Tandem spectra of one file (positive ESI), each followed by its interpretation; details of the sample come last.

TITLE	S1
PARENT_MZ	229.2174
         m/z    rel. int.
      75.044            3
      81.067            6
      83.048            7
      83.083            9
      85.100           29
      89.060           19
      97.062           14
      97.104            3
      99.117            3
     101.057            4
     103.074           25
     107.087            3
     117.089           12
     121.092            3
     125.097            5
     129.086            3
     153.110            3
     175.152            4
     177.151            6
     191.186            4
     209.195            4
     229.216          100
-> Ion C14H29O2+, likely [M+H]+ of C14H28O2; structure open. This scan alone may not settle the call. Retention time: 409 s.
Peak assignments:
- 75.044 = C3H7O2+ loss of C11H22
- 85.100 = C6H13+ loss of C8H16O2
- 99.117 = C7H15+ loss of C7H14O2
- 103.074 = C5H11O2+ loss of C9H18
- 125.097 = C8H13O+ loss of C6H16O
- 229.216 = precursor

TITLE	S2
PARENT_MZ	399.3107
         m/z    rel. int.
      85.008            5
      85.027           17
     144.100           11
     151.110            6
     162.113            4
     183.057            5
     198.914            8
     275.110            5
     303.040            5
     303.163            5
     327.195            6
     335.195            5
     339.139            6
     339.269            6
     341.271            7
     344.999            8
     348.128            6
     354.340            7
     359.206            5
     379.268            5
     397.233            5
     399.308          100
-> Tentative composition C21H44NaO5+. This ion alone may not settle the call. Retention time: 393 s.

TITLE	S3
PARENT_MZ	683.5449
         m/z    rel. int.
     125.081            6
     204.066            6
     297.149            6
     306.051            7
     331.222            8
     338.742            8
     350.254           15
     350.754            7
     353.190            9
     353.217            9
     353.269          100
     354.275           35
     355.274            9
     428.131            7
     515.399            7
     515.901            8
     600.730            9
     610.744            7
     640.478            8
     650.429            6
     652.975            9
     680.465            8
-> Ion formula C38H76NaO8+; adduct and structure open. This scan alone may not settle the call. Retention time: 416 s.
Peak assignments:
- 353.217 = C16H33O8+

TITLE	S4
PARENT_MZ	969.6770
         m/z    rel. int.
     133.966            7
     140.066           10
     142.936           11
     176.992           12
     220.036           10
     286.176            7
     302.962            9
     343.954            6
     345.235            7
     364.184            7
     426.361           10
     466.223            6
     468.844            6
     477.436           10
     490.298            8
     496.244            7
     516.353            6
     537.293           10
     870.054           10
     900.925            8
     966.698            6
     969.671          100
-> Ion formula C48H98NaO17+; adduct and structure open. This ion alone may not settle the call. Retention time: 385 s.

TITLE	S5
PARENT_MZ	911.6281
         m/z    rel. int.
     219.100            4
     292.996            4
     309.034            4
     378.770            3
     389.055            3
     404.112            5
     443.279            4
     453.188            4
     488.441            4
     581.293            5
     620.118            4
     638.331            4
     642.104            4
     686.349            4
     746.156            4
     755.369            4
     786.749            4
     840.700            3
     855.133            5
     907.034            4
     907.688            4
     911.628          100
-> Tentative composition C45H92NaO16+. This ion alone may not settle the call. Retention time: 371 s.

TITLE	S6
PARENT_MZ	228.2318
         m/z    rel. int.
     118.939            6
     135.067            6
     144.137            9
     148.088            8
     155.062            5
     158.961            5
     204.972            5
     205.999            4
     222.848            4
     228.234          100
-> Tentative composition C14H30NO+. This scan alone may not settle the call. Retention time: 373 s.

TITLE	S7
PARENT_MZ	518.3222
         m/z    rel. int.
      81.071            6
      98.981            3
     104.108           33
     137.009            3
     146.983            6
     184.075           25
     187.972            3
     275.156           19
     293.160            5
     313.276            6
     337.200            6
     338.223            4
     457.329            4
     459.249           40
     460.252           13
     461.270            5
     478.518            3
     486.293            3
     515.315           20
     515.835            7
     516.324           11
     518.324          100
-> Likely the lipid LPC 16:0 (C24H50NO7P, [M+Na]+). Retention time: 367 s.
Peak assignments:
- 81.071 = C6H9+
- 104.108 = C5H14NO+
- 146.983 = C4H4O4P+
- 184.075 = C12H10NO+
- 459.249 = C21H41NaO7P+ loss of C3H9N
- 486.293 = C23H46NNaO6P+ loss of CH4O
- 518.324 = precursor

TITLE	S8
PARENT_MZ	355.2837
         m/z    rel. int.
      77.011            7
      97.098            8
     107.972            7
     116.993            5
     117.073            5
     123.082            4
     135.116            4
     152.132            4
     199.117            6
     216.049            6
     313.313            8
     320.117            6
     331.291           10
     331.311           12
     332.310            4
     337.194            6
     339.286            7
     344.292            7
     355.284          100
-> Ion formula C21H39O4+; adduct and structure open. This scan alone may not settle the call. Retention time: 397 s.

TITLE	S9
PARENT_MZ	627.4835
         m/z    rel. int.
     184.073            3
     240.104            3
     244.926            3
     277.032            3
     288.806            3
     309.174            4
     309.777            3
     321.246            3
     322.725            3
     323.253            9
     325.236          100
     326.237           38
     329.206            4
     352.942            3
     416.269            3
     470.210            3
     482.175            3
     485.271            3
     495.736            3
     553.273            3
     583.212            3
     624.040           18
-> Tentative composition C34H68NaO8+. This scan alone may not settle the call. Retention time: 382 s.

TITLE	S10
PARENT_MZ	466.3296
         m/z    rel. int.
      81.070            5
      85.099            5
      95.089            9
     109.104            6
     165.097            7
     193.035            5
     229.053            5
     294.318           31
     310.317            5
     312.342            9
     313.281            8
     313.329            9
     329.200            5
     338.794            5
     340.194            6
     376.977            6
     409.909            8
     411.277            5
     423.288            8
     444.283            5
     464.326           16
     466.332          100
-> Tentative composition C23H49NO6P+. Retention time: 414 s.

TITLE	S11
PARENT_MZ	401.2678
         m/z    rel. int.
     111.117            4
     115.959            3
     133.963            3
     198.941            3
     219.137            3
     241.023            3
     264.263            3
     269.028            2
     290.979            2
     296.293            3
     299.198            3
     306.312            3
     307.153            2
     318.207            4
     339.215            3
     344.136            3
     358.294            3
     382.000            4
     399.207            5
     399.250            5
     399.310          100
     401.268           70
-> Ion formula C23H38NaO4+; adduct and structure open. This ion alone may not settle the call. Much of the strong signal is not assigned to this ion. Retention time: 402 s.

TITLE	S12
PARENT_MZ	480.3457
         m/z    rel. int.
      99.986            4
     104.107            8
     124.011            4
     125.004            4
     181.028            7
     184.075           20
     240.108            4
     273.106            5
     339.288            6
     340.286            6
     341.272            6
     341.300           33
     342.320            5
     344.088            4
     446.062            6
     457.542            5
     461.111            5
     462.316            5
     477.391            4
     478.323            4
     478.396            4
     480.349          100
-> Tentative composition C24H51NO6P+. Retention time: 384 s.

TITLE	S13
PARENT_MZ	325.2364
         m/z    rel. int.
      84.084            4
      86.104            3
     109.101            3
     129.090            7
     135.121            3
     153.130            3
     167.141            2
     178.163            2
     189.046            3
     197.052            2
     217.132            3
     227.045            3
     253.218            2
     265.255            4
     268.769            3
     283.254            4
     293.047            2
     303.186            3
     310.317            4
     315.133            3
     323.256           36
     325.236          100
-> Ion formula C17H34NaO4+; adduct and structure open. This ion alone may not settle the call. Retention time: 381 s.

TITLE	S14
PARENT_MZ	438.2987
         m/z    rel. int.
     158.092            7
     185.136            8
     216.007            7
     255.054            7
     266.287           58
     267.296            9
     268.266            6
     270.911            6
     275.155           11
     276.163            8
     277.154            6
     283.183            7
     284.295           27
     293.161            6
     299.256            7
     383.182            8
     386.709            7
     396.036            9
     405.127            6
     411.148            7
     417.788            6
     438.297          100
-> Tentative composition C21H45NO6P+. Retention time: 366 s.

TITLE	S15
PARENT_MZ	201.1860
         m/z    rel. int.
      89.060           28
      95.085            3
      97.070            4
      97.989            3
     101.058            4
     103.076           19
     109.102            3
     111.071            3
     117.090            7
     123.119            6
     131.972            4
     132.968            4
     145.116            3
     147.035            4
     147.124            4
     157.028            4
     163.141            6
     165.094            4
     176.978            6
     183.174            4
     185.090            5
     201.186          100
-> [M+H]+ of C12H24O2; a weak lead is Dodecanoic acid, CCCCCCCCCCCC(=O)O or something close to it. Retention time: 367 s.

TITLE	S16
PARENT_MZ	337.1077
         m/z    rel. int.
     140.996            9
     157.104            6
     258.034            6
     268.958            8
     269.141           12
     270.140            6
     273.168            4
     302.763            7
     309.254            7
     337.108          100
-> Ion formula C18H18NaO5+; adduct and structure open. This ion alone may not settle the call. Retention time: 375 s.

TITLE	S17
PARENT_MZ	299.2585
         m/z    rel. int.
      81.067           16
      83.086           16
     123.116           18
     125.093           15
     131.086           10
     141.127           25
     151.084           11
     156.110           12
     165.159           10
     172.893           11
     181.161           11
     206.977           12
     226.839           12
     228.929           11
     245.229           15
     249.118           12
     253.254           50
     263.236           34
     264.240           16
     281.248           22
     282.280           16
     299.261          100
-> Ion formula C18H35O3+; adduct and structure open. Retention time: 390 s.

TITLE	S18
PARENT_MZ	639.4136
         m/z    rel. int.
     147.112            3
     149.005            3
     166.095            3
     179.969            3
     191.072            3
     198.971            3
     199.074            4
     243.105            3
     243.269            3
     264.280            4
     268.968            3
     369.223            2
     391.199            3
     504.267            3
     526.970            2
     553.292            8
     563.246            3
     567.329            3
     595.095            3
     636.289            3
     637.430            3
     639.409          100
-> Small ions: 147.112 C6H15N2O2+. Formula: undetermined. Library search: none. Retention time: 374 s.

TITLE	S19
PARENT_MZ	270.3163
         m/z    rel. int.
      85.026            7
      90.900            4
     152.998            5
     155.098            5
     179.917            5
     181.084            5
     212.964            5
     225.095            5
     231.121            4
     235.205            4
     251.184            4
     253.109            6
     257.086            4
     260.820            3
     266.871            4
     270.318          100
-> Tentative composition C18H40N+. Retention time: 391 s.

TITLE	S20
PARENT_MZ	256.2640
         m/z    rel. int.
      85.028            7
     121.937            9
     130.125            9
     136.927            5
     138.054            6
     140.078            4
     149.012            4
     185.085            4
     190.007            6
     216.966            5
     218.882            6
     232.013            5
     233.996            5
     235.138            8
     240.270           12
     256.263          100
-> Tentative composition C16H34NO+. Retention time: 414 s.

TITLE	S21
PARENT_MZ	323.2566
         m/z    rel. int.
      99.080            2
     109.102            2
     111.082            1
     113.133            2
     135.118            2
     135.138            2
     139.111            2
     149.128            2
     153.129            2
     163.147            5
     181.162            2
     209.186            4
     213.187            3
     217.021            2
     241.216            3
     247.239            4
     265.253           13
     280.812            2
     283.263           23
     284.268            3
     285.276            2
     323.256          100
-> Tentative composition C18H36NaO3+. Retention time: 379 s.
Peak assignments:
- 99.080 = C6H11O+
- 109.102 = C8H13+
- 111.082 = C7H11O+
- 113.133 = C8H17+
- 135.118 = C10H15+ loss of C8H21NaO3
- 139.111 = C9H15O+ loss of C9H21NaO2
- 153.129 = C10H17O+ loss of C8H19NaO2
- 209.186 = C12H26NaO+ loss of C6H10O2
- 241.216 = C15H29O2+ loss of C3H7NaO
- 265.253 = C18H33O+ loss of H3NaO2
- 283.263 = C18H35O2+ loss of HNaO
- 323.256 = precursor

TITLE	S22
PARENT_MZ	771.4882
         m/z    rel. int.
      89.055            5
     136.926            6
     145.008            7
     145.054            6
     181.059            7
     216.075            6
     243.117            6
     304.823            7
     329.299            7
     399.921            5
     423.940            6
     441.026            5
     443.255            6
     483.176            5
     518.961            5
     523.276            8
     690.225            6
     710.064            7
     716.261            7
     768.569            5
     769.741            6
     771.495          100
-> Tentative composition C40H72N2O10P+. This scan alone may not settle the call. Retention time: 374 s.

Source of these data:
Source: Homo sapiens
MS platform: impact
Run details: method: C18 reverse phase, ESI positive, Maxis Impact HD; clinical group: healthy; material: feces; extract: ethanol-water (9:1); time: day 2
Dataset: Malawi Legume Study
